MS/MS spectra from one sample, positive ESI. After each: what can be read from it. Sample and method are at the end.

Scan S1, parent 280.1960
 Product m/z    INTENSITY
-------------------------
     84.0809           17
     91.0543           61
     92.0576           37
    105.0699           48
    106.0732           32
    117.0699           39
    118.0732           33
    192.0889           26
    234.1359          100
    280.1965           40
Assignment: Best ion formula, uncertain: C20H24N+. The selected precursor is its M+2 isotope peak. Eluted at 227 s.

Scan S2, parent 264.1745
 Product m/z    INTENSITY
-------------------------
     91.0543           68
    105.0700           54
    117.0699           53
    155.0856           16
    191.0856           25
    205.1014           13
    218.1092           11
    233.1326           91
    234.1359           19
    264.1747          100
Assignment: [M+H]+ of C19H21N, probably Nortriptyline, CNCCC=C1c2ccccc2CCc2ccccc21. Estimated probability 0.75. Eluted at 224 s.
Structure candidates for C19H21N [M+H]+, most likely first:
  Nortriptyline, CNCCC=C1c2ccccc2CCc2ccccc21, p=0.75
  none of these, p=0.25
Fragment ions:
  91.0543 C7H7+ benzyl/tropylium
  105.0700 C8H9+
  117.0699 C9H9+
  155.0856 C12H11+
  191.0856 C15H11+ loss of C4H11N
  205.1014 C16H13+ from *C=C1c2ccccc2CCc2ccccc21
  233.1326 C18H17+ loss of CH5N
  264.1747 C19H22N+ (precursor)

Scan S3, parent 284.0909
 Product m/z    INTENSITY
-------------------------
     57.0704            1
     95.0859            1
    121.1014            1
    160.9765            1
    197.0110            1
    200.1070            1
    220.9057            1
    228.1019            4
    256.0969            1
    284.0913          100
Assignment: Losses from the precursor: CO to 256.0969. Tentative formulas, best first: C16H14NO4+ 0.78. If right, neutral C16H13NO4, [M+H]+. Assuming C16H14NO4+: fragment formulas: 256.0969 C15H14NO3+, 228.1019 C14H14NO2+, 200.1070 C13H14NO+. Eluted at 222 s.

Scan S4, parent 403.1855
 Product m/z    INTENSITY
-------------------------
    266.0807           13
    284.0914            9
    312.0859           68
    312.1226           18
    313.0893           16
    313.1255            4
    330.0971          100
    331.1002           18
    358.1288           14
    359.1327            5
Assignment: Losses from the precursor: C2H7N to 358.1288, C3H9NO2 to 312.1226. Eluted at 222 s.

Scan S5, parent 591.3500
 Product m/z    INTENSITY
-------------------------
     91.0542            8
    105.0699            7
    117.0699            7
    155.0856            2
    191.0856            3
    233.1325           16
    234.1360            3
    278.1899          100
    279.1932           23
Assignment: Small ions: 117.0699 C9H9+, 105.0699 C8H9+, 91.0542 C7H7+. Eluted at 226 s.

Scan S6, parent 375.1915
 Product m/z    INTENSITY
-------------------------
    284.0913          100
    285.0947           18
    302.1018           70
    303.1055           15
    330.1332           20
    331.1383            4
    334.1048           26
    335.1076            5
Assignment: Best ion formula, uncertain: C20H27N2O5+. Some main peaks are unassigned, so the spectrum may be mixed. Eluted at 222 s.

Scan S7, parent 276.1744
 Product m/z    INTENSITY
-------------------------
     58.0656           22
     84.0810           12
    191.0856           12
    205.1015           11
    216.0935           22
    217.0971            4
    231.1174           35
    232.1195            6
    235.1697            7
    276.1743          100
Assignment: [M+H]+ of C20H21N, probably cyclobenzaprine, CN(C)CCC=C1c2ccccc2C=Cc2ccccc21. Class: Dibenzocycloheptenes. Estimated probability 0.74. Eluted at 222 s.
Structure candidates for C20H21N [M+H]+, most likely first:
  cyclobenzaprine, CN(C)CCC=C1c2ccccc2C=Cc2ccccc21, p=0.74
  none of these, p=0.26
Fragment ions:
  58.0656 C3H8N+ dimethyliminium
  84.0810 C5H10N+
  191.0856 C15H11+ loss of C5H11N
  205.1015 C16H13+ from *C=C1c2ccccc2C=Cc2ccccc21
  231.1174 C18H15+ loss of C2H7N
  276.1743 C20H22N+ (precursor)

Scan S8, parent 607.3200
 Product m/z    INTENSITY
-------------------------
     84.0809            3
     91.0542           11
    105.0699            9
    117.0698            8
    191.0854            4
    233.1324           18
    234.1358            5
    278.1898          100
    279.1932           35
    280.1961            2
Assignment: Small ions: 117.0698 C9H9+, 105.0699 C8H9+, 91.0542 C7H7+. Eluted at 225 s.

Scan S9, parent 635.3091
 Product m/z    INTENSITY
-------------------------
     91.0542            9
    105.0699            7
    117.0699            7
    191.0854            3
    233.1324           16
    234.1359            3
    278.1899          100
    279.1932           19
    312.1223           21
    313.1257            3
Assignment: Small ions: 117.0699 C9H9+, 105.0699 C8H9+, 91.0542 C7H7+. Eluted at 226 s.

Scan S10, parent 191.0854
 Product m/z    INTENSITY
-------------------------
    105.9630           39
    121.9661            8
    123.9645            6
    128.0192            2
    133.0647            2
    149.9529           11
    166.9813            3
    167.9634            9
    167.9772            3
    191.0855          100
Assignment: Best ion formula, uncertain: C15H11+. May be an in-source fragment. Eluted at 225 s.

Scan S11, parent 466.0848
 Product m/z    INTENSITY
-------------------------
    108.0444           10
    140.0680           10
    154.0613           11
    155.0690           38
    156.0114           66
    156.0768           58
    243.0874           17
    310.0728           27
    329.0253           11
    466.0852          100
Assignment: [M+H]+ of C18H19N5O6S2, probably COc1cc(NS(=O)(=O)c2ccc(NS(=O)(=O)c3ccc(N)cc3)cc2)nc(OC)n1. Class: Benzene and substituted derivatives. Estimated probability 0.74. Eluted at 223 s.
Structure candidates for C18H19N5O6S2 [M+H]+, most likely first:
  COc1cc(NS(=O)(=O)c2ccc(NS(=O)(=O)c3ccc(N)cc3)cc2)nc(OC)n1, p=0.74
  none of these, p=0.26
Fragment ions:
  108.0444 C6H6NO+
  154.0613 C6H8N3O2+ from *Nc1cc(OC)nc(OC)n1
  156.0114 C6H6NO2S+ from *S(=O)(=O)c1ccc(N)cc1
  156.0768 C6H10N3O2+ from *Nc1cc(OC)nc(OC)n1
  466.0852 C18H20N5O6S2+ (precursor)

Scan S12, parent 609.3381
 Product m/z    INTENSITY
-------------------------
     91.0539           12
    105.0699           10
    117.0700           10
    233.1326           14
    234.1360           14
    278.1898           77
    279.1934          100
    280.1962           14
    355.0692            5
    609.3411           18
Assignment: Likely siloxane background ion. This scan alone may not settle the call. Estimated probability 0.93. Eluted at 224 s.

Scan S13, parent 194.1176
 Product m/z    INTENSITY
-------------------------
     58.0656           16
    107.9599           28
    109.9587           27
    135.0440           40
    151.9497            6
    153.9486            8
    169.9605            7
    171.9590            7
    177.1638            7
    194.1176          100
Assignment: C11H16NO2+; most likely C11H15NO2 as [M+H]+. No structure assigned. Eluted at 224 s.

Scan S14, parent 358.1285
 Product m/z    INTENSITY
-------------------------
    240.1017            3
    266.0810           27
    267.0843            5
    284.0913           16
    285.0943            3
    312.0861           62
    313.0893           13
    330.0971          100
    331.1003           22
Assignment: C19H20NO6+; most likely C19H19NO6 as [M+H]+. No structure assigned. Estimated probability 0.88. Eluted at 221 s.
Structure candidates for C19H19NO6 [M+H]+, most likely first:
  CCOC(=O)c1cn2c(cc1=O)-c1cc3c(cc1CC2)OCC(O)CO3, p=0.10
  none of these, p=0.90
Fragment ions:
  266.0810 C16H12NO3+ loss of C3H8O3
  284.0913 C16H14NO4+ loss of C3H6O2
  312.0861 C17H14NO5+ loss of C2H6O
  330.0971 C17H16NO6+ loss of C2H4

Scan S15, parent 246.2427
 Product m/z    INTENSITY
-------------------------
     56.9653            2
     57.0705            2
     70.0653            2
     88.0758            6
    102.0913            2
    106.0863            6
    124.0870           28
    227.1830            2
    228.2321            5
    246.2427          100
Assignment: Composition C14H32NO2+; not identified further. Eluted at 223 s.

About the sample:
Acquired on: Q Exactive
Preparation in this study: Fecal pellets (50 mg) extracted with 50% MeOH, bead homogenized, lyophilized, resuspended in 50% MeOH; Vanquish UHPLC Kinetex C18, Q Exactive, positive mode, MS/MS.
Run type: standard
Material: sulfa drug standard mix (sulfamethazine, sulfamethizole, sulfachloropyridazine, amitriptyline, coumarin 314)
Data set: ONR RatStudy
